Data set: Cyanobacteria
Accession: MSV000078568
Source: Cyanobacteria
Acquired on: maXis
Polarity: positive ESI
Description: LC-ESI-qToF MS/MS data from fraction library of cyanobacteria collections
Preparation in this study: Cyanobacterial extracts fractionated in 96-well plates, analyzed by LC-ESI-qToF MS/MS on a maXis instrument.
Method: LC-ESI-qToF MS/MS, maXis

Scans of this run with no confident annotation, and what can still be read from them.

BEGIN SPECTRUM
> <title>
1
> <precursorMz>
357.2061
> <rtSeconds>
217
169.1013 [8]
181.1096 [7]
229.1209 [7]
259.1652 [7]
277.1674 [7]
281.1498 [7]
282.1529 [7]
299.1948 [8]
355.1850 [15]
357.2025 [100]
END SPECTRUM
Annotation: Ion formula probably C20H30NaO4+. This scan alone may not settle the call.

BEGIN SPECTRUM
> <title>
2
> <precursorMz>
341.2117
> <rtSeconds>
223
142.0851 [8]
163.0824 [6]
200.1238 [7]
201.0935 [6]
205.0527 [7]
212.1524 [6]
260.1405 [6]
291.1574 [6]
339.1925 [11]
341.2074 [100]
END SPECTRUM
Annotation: Ion formula probably C20H30NaO3+. Another ion of the same compound would help confirm this.

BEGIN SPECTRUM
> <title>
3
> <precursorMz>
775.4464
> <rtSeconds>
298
230.0773 [8]
309.1850 [11]
323.1962 [9] (C20H28NaO2+)
339.1964 [20]
340.1923 [11]
346.1539 [9]
383.2125 [12]
399.2139 [100]
400.2148 [23]
401.2300 [12]
END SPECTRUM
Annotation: Ion formula probably C44H64NaO10+. This scan alone may not settle the call.

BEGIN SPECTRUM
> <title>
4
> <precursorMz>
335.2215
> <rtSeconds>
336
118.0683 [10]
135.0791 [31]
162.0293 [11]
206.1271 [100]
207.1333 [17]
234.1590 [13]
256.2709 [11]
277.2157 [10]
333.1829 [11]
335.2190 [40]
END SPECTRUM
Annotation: C18H32NaO4+; most likely C18H32O4 as [M+Na]+. No structure assigned. This scan alone may not settle the call.

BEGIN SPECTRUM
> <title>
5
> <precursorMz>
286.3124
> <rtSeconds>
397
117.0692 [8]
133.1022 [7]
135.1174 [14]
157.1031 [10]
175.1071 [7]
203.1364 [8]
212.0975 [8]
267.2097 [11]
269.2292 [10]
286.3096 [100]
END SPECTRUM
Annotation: Ion formula probably C18H40NO+. This scan alone may not settle the call.

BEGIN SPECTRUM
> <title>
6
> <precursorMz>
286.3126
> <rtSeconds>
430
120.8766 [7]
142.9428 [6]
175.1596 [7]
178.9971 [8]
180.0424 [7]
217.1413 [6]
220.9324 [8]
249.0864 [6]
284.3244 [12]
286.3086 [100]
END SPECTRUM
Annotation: Ion formula probably C18H40NO+. This scan alone may not settle the call.

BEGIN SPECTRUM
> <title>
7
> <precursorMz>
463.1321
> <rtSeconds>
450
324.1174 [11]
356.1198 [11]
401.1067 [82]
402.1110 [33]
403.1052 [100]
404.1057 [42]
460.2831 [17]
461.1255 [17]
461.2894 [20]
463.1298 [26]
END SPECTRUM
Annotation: Ion formula probably C23H22F3N2O3S+. This scan alone may not settle the call.

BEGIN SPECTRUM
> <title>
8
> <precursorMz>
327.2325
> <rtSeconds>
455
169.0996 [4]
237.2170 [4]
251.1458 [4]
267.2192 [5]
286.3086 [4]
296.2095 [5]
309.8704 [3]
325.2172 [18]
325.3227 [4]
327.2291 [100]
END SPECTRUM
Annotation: Ion formula probably C22H31O2+. This scan alone may not settle the call.

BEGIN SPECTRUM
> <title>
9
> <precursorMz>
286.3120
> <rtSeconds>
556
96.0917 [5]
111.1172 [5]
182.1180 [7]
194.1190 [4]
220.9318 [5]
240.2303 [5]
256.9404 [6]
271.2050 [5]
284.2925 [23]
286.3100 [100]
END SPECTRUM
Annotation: The ion is C18H40NO+. This scan alone may not settle the call.

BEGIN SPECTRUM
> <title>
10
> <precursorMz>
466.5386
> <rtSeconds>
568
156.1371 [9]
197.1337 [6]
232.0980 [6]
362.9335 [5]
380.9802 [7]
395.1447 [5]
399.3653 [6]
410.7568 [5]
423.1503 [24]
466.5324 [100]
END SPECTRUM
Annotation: Ion formula probably C32H68N+. This scan alone may not settle the call.

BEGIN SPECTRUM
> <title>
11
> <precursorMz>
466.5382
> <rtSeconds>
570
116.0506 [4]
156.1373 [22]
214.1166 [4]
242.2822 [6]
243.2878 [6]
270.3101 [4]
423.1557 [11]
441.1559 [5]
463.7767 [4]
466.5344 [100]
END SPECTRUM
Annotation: Ion formula probably C32H68N+. This scan alone may not settle the call.

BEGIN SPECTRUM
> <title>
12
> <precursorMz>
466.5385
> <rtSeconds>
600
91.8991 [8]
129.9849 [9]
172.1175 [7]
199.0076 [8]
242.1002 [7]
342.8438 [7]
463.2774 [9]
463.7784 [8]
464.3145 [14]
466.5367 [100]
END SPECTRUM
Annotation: Ion formula probably C32H68N+. This scan alone may not settle the call.

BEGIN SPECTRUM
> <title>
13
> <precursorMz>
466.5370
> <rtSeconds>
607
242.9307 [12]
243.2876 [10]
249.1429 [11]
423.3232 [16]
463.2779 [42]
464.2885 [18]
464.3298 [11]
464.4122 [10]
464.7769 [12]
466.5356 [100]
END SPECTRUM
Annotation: Ion formula probably C32H68N+. This scan alone may not settle the call. Much of the strong signal is not assigned to this ion.

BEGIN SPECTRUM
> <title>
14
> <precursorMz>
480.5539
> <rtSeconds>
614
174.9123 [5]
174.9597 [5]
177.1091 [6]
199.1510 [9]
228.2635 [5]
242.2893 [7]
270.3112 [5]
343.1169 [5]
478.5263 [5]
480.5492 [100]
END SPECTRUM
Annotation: Ion formula probably C33H70N+. This scan alone may not settle the call.

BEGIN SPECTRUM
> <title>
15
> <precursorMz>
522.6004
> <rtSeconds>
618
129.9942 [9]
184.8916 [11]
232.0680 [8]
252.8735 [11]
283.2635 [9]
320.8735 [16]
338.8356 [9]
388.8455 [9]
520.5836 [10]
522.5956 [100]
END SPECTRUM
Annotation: Ion formula probably C36H76N+. This scan alone may not settle the call.

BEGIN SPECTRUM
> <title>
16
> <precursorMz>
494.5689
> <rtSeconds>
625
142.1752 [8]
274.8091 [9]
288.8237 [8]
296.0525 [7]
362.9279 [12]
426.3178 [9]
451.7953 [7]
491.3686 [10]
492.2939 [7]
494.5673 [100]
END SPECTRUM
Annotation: Ion formula probably C34H72N+. This scan alone may not settle the call.

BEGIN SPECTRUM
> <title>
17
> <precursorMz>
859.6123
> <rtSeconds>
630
145.0974 [8]
158.9648 [16]
226.9518 [9]
357.2013 [11] (C20H30NaO4+)
373.2049 [8] (C22H29O5+)
439.2860 [9]
441.2996 [100]
442.2998 [25]
442.3422 [11]
605.9319 [9]
END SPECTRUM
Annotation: The ion is C52H84NaO8+. This scan alone may not settle the call.

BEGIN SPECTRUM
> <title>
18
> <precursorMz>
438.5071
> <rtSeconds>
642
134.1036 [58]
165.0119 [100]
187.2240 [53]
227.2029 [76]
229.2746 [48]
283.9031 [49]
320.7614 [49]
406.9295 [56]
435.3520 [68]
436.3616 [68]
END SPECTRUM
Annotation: Ion formula probably C30H64N+. This scan alone may not settle the call.

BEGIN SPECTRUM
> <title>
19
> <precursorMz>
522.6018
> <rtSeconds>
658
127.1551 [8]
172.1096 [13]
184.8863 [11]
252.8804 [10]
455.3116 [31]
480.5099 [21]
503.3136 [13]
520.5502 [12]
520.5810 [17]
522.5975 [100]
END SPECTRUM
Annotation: Ion formula probably C36H76N+. This scan alone may not settle the call.

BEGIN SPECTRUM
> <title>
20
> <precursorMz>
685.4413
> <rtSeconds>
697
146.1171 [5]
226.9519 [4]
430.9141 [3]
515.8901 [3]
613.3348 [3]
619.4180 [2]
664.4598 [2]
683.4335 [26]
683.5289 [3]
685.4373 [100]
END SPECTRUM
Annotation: The ion is C42H63NaO4P+. Another ion of the same compound would help confirm this.

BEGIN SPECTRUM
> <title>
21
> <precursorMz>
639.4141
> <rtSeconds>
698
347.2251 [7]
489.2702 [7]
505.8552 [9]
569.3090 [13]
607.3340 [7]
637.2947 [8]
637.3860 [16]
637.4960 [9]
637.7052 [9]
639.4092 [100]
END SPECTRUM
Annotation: Ion formula probably C33H60NaO10+. This scan alone may not settle the call.

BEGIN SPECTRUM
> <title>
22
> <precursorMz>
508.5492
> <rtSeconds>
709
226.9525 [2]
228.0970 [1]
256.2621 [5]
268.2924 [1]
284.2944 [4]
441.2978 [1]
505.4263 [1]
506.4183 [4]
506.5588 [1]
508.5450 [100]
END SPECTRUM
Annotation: Ion formula probably C34H70NO+. This scan alone may not settle the call.

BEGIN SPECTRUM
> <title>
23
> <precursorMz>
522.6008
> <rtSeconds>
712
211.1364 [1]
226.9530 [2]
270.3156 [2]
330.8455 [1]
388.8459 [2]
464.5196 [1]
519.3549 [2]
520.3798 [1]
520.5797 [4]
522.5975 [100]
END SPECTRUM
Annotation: Ion formula probably C36H76N+. This scan alone may not settle the call.

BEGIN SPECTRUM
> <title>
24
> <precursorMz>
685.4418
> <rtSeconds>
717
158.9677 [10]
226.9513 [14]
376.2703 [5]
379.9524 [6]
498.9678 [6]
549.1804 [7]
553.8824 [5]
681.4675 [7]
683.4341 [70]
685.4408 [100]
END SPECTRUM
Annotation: Ion formula probably C42H63NaO4P+. Another ion of the same compound would help confirm this.

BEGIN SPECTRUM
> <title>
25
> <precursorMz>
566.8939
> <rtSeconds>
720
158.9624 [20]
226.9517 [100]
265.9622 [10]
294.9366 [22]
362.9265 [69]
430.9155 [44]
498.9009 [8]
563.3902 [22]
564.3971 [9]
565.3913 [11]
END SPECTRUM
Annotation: Likely inorganic or metal-containing ion.

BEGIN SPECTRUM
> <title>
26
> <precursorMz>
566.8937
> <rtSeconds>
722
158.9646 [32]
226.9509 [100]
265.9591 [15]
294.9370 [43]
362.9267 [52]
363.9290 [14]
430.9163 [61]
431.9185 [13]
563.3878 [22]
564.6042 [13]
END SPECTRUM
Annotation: Likely inorganic or metal-containing ion. This scan alone may not settle the call.

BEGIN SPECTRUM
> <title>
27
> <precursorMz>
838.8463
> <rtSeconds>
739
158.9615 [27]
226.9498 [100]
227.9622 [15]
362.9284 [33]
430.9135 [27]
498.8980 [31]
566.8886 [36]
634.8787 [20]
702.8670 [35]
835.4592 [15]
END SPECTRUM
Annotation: Reads as salt cluster ion (C12H8O20F6Na11+). This scan alone may not settle the call.
